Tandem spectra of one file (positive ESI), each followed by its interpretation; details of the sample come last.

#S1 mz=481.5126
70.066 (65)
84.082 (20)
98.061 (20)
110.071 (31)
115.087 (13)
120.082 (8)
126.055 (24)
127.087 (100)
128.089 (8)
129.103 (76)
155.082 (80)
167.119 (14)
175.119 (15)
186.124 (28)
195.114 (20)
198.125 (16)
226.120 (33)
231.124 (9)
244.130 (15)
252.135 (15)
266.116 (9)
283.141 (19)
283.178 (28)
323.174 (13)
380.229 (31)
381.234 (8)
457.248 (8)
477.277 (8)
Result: By mass alone: 115.087 C5H11N2O+, 84.082 C5H10N+, 70.066 C4H8N+. Often a marker: 84.082 (lysine or pipecolate immonium), 70.066 (proline immonium); isomers are possible. No formula scored well. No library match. Retention 2.5 min.

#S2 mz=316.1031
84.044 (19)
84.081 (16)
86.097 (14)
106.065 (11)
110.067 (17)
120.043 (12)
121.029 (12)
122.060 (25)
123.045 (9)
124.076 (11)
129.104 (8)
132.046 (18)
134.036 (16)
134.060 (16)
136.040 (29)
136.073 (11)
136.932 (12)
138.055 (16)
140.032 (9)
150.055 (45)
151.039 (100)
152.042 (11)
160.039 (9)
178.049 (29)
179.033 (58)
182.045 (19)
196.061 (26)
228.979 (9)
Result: Losses from the precursor: C6H12O6 to 136.040. Candidate ion formulas, none certain: C13H18NO8+ (score 0.60, explains 92%). Under C13H18NO8+: assigned ions: 196.061 C9H10NO4+, 182.045 C8H8NO4+, 179.033 C9H7O4+, 178.049 C9H8NO3+, 160.039 C9H6NO2+, 151.039 C8H7O3+, 150.055 C8H8NO2+, 138.055 C7H8NO2+, 136.040 C7H6NO2+, 134.060 C8H8NO+, 132.046 C8H6NO+, 124.076 C7H10NO+, 123.045 C7H7O2+, 122.060 C7H8NO+, 121.029 C7H5O2+, 120.043 C7H6NO+, 106.065 C7H8N+, 86.097 C5H12N+, 84.081 C5H10N+, 84.044 C4H6NO+. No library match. Retention 0.4 min.

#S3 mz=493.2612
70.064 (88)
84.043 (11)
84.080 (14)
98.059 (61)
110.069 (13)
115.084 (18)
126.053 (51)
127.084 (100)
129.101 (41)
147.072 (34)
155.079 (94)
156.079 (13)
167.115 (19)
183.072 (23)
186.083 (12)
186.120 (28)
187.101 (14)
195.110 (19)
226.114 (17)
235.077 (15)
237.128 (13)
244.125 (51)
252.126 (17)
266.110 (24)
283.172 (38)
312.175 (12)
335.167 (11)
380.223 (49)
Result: By mass alone: 84.080 C5H10N+, 70.064 C4H8N+. Often a marker: 70.064 (proline immonium); isomers are possible. No formula scored well. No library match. Retention 2.8 min.

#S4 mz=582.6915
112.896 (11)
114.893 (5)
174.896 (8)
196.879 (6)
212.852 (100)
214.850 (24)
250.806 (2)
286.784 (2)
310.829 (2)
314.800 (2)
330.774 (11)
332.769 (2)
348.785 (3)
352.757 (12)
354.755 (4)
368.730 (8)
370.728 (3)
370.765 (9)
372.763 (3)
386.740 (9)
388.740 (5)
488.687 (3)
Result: Likely inorganic or metal-containing ion. Retention 0.2 min.

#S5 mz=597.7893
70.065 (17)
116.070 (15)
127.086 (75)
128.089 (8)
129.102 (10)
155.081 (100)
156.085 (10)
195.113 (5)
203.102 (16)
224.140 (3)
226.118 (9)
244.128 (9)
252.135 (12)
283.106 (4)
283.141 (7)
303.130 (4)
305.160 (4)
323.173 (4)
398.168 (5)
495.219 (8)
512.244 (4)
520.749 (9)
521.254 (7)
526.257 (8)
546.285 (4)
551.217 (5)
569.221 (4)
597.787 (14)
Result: By mass alone: 116.070 C5H10NO2+, 70.065 C4H8N+. Often a marker: 70.065 (proline immonium); isomers are possible. No formula scored well. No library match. Retention 2.3 min.

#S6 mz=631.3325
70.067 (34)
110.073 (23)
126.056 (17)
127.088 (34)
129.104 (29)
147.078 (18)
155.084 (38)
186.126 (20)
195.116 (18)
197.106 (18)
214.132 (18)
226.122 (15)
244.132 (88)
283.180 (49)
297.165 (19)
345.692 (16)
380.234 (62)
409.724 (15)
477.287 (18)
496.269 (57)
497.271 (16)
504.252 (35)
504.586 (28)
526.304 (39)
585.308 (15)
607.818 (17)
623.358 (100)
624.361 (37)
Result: By mass alone: 70.067 C4H8N+. Often a marker: 70.067 (proline immonium); isomers are possible. No formula scored well. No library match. Retention 2.7 min.

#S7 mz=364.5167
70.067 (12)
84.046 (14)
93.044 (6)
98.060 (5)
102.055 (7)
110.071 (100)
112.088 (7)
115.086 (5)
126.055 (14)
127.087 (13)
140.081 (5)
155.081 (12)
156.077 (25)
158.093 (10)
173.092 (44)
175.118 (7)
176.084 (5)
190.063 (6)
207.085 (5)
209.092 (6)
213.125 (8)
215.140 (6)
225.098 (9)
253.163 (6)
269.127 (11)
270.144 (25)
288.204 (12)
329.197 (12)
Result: By mass alone: 115.086 C5H11N2O+, 102.055 C4H8NO2+, 84.046 C4H6NO+, 70.067 C4H8N+. No formula scored well. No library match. Retention 0.6 min.

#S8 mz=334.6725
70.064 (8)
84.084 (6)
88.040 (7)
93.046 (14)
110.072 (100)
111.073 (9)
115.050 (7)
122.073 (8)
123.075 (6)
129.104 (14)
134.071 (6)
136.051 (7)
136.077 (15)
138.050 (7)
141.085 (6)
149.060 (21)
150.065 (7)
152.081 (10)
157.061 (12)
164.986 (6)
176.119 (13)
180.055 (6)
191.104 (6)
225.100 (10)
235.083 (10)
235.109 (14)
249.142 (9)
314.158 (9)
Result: By mass alone: 129.104 C6H13N2O+, 88.040 C3H6NO2+, 70.064 C4H8N+. No formula scored well. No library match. Retention 1.0 min.

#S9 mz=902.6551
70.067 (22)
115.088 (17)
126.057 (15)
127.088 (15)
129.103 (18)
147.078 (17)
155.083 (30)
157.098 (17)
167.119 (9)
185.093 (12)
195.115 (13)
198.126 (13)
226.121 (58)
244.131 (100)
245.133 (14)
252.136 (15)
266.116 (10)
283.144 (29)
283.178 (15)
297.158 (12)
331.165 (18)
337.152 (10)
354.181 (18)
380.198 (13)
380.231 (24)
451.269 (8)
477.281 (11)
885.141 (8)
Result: By mass alone: 115.088 C5H11N2O+, 70.067 C4H8N+. Often a marker: 70.067 (proline immonium); isomers are possible. No formula scored well. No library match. Retention 2.9 min.

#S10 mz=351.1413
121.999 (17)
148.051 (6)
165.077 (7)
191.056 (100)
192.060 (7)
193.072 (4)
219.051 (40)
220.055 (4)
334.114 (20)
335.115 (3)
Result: Losses from the precursor: NH3 to 334.114. Candidate ion formulas, none certain: C17H20N4NaO3+ (score 0.09, explains 98%). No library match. Retention 1.8 min.

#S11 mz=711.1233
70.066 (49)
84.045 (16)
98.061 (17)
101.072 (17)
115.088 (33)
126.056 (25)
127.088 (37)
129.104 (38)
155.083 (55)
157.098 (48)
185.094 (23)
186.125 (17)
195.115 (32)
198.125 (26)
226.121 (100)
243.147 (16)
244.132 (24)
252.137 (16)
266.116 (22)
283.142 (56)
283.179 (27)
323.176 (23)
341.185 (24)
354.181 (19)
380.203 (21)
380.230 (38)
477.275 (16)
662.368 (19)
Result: By mass alone: 115.088 C5H11N2O+, 101.072 C4H9N2O+, 70.066 C4H8N+. Often a marker: 70.066 (proline immonium); isomers are possible. No formula scored well. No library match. Retention 2.9 min.

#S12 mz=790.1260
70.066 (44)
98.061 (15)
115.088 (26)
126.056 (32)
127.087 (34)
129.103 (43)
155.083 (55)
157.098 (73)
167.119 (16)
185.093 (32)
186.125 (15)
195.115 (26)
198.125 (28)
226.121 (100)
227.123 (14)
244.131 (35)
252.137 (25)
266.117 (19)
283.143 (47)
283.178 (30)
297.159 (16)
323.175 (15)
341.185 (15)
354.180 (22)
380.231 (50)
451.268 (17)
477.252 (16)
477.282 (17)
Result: By mass alone: 115.088 C5H11N2O+, 70.066 C4H8N+. Often a marker: 70.066 (proline immonium); isomers are possible. No formula scored well. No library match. Retention 2.9 min.

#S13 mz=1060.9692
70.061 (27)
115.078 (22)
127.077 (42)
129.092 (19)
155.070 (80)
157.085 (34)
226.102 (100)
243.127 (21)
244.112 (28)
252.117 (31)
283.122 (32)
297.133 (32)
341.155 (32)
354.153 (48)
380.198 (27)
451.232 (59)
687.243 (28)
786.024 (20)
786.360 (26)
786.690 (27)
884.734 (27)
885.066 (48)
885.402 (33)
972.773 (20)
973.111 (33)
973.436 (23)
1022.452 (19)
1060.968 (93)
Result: By mass alone: 127.077 C7H11O2+, 115.078 C6H11O2+. No formula scored well. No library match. Retention 3.0 min.

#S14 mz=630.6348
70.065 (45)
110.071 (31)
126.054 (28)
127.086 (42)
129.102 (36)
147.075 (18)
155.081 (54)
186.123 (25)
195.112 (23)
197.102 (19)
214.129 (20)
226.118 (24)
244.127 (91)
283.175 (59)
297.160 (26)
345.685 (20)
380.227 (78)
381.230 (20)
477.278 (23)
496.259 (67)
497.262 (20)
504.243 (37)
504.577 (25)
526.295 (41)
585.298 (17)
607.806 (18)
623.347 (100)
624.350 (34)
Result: By mass alone: 147.075 C5H11N2O3+, 70.065 C4H8N+. Often a marker: 70.065 (proline immonium); isomers are possible. No formula scored well. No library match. Retention 2.7 min.

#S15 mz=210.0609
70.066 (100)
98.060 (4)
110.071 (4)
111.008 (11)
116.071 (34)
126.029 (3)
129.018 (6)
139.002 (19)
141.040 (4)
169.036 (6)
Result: Candidate ion formulas, none certain: C6H12NO7+ (score 0.72, explains 84%); C10H12NO2S+ (score 0.17, explains 55%). Under C6H12NO7+: main product ions: 169.036 C4H9O7+, 141.040 C3H9O6+, 129.018 C5H5O4+, 111.008 C5H3O3+. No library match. Retention 0.4 min.

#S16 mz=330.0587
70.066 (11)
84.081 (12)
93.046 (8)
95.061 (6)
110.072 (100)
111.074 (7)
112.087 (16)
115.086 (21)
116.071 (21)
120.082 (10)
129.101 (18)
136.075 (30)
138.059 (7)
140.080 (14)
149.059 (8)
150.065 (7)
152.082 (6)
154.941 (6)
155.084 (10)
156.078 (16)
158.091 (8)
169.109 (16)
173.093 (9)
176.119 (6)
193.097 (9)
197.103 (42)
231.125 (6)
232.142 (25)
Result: By mass alone: 116.071 C5H10NO2+, 115.086 C5H11N2O+, 84.081 C5H10N+, 70.066 C4H8N+. No formula scored well. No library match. Retention 0.3 min.

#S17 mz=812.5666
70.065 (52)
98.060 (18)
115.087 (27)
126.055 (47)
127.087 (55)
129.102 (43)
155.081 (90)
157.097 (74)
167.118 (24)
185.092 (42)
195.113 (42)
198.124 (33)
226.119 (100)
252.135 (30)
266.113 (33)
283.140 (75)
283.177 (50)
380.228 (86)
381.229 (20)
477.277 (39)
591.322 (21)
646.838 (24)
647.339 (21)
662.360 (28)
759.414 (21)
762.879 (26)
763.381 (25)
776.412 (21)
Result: By mass alone: 115.087 C5H11N2O+, 70.065 C4H8N+. Often a marker: 70.065 (proline immonium); isomers are possible. No formula scored well. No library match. Retention 2.9 min.

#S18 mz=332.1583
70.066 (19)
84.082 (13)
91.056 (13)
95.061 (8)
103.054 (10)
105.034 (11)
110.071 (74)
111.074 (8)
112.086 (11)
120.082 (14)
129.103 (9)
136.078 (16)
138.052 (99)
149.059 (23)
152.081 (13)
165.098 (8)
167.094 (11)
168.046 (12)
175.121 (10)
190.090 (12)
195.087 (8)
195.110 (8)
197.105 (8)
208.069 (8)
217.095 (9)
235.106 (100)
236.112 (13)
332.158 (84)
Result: [M+Na]+ of C15H23N3O4; a weak lead is Pro-Pro-Pro, O=C(O)C1CCCN1C(=O)C1CCCN1C(=O)C1CCCN1 or something close to it. Retention 0.7 min.
Assigned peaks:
70.066 = C4H8N+
84.082 = C5H10N+
91.056 = C7H7+
95.061 = C5H7N2+
105.034 = C7H5O+
120.082 = C8H10N+
129.103 = C6H13N2O+
136.078 = C8H10NO+
165.098 = C7H14N2NaO+
168.046 = C11H6NO+
195.110 = C8H16N2NaO2+
197.105 = C11H14N2Na+
208.069 = C7H11N3NaO3+
217.095 = C10H14N2NaO2+
332.158 = C15H23N3NaO4+ precursor
Chance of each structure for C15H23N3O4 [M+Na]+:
Pro-Pro-Pro, O=C(O)C1CCCN1C(=O)C1CCCN1C(=O)C1CCCN1, p=0.70
other, p=0.30

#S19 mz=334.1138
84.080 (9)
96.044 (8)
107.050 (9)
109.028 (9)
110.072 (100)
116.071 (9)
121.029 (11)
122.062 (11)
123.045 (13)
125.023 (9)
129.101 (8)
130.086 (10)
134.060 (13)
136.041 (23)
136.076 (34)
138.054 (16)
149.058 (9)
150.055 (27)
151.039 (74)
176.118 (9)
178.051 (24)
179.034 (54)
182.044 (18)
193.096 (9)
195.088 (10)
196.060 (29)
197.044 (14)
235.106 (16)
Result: Candidate ion formulas, none certain: C13H20NO9+ (score 0.64, explains 100%). Under C13H20NO9+: fragments: 197.044 C9H9O5+, 196.060 C9H10NO4+, 195.088 C7H15O6+, 182.044 C8H8NO4+, 179.034 C9H7O4+, 178.051 C9H8NO3+, 151.039 C8H7O3+, 150.055 C8H8NO2+, 149.058 C9H9O2+, 125.023 C6H5O3+, 123.045 C7H7O2+, 121.029 C7H5O2+, 109.028 C6H5O2+, 107.050 C7H7O+. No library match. Retention 0.5 min.

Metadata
Organism: Homo sapiens
Mass spectrometer: maXis
Sample: material: saliva; time: time point 8; treatment: before tooth brushing; extract: methanol
Study: SEED - Saliva Metabolomics
